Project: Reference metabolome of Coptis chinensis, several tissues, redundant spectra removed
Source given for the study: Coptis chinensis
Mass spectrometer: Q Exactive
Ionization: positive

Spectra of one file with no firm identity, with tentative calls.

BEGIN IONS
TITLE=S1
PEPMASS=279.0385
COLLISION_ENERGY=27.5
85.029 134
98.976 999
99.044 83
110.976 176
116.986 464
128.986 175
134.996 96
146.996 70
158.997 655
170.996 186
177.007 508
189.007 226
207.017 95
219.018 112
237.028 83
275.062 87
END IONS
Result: Reads as calcium adduct ion (CaC8H15O8+). Estimated probability 0.93.

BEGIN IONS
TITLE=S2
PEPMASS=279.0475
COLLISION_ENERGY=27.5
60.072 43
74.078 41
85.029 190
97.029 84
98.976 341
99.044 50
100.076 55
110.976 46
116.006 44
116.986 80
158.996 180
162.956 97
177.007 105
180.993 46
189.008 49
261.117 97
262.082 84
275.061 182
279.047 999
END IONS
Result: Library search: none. Formula: undetermined. Small ions: 99.044 C5H7O2+, 97.029 C5H5O2+, 85.029 C4H5O2+.

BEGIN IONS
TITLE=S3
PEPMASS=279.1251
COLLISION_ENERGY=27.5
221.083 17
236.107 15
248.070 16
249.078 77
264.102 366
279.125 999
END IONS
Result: Tentatively Adibendan, CC1(C)C(=O)Nc2cc3nc(-c4ccncc4)[nH]c3cc21 (C16H14N4O, [M+H]+). Estimated probability 0.69.
Possible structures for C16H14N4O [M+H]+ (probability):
  0.69 Adibendan, CC1(C)C(=O)Nc2cc3nc(-c4ccncc4)[nH]c3cc21
  0.31 something else
